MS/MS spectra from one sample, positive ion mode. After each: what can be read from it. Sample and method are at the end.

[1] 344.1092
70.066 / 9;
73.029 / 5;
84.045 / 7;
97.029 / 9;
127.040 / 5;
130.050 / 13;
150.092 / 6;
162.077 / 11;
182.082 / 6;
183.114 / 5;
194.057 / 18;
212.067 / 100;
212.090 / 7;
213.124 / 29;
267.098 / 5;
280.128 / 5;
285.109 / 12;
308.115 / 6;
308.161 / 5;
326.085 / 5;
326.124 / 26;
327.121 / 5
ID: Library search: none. Tentative formulas, best first: C13H18N3O8+ (score 0.13, explains 79%). Losses from the precursor: C5H8O4 to 212.067. Fragments with one fitting formula: 150.092 C9H12NO+, 130.050 C5H8NO3+, 127.040 C6H7O3+, 97.029 C5H5O2+, 84.045 C4H6NO+, 73.029 C3H5O2+, 70.066 C4H8N+. Retention 2.9 min.

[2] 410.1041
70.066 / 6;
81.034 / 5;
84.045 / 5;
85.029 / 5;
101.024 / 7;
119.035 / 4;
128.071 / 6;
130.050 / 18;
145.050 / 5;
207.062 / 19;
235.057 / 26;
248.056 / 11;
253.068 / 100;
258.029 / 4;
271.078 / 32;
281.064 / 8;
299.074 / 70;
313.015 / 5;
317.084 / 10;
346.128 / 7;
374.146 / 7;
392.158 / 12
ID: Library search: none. Formula: undetermined. Fragments with one fitting formula: 130.050 C5H8NO3+, 128.071 C6H10NO2+, 101.024 C4H5O3+. Retention 2.9 min.

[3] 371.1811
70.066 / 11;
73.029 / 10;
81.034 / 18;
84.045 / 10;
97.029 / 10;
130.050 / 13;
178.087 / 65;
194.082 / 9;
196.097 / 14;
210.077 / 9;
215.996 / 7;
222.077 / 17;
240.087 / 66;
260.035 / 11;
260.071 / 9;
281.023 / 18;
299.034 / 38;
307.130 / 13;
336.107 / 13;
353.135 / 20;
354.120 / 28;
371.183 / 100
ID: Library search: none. Formula: undetermined. Fragments with one fitting formula: 130.050 C5H8NO3+, 97.029 C5H5O2+, 84.045 C4H6NO+, 81.034 C5H5O+, 73.029 C3H5O2+, 70.066 C4H8N+. Retention 2.9 min.

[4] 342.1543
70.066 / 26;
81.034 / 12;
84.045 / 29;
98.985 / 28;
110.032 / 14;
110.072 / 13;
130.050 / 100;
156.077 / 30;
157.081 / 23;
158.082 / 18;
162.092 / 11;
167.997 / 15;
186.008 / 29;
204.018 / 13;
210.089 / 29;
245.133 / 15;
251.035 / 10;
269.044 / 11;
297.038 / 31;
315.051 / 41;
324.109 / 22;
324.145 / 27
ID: Ion formula probably C16H24NO7+. Retention 2.9 min.

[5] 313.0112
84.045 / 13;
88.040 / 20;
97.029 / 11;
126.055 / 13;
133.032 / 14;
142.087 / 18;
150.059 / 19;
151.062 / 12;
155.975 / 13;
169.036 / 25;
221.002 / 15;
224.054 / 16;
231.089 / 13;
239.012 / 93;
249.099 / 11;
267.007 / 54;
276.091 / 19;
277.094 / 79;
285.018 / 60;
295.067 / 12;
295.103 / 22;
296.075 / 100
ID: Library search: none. Formula: undetermined. Losses from the precursor: CO to 285.018, CH2O2 to 267.007, C2H2O3 to 239.012. Fragments with one fitting formula: 97.029 C5H5O2+, 88.040 C3H6NO2+, 84.045 C4H6NO+. Retention 3.0 min.

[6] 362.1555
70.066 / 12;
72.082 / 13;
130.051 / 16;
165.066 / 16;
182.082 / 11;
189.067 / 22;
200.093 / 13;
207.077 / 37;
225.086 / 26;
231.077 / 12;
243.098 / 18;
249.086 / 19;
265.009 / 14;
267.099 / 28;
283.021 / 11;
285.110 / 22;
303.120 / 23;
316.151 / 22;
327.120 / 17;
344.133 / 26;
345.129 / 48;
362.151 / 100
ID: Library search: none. Formula: undetermined. Losses from the precursor: H2O + NH3 to 327.120, CH2O2 to 316.151. Fragments with one fitting formula: 130.051 C5H8NO3+, 72.082 C4H10N+, 70.066 C4H8N+. Retention 3.0 min.

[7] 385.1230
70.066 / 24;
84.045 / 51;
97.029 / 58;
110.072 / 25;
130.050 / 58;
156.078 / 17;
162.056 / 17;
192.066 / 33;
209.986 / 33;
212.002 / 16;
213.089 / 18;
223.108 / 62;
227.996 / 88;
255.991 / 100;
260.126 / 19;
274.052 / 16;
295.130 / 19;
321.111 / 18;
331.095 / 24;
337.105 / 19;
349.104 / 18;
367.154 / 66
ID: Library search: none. Formula: undetermined. Losses from the precursor: 2 H2O to 349.104. Fragments with one fitting formula: 156.078 C6H10N3O2+, 130.050 C5H8NO3+, 110.072 C5H8N3+, 97.029 C5H5O2+, 84.045 C4H6NO+, 70.066 C4H8N+. Retention 3.0 min.

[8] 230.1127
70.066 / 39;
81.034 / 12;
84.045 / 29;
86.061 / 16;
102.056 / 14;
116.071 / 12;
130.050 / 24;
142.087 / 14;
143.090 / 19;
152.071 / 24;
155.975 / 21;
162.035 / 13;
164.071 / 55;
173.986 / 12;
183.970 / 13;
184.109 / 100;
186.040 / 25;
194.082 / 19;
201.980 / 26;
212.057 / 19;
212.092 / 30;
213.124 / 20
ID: Likely formula C9H15N3O4 ([M+H]+, ion C9H16N3O4+). Estimated probability 0.72. Retention 3.0 min.
Peak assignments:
- m/z 70.066 C4H8N+
- m/z 81.034 C5H5O+
- m/z 84.045 C4H6NO+
- m/z 86.061 C4H8NO+
- m/z 102.056 C4H8NO2+
- m/z 116.071 C5H10NO2+
- m/z 130.050 C5H8NO3+
- m/z 142.087 C7H12NO2+ (C2H4N2O2 lost)
- m/z 152.071 C8H10NO2+ (CH6N2O2 lost)
- m/z 184.109 C8H14N3O2+ (CH2O2 lost)

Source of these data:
Source given for the study: cereal vinegar sediment (food)
Instrument: Q Exactive HF-X
Material: cereal vinegar sediment
Extract: 80% methanol
Method: positive mode, HSS T3, Q Exactive HF-X
Project: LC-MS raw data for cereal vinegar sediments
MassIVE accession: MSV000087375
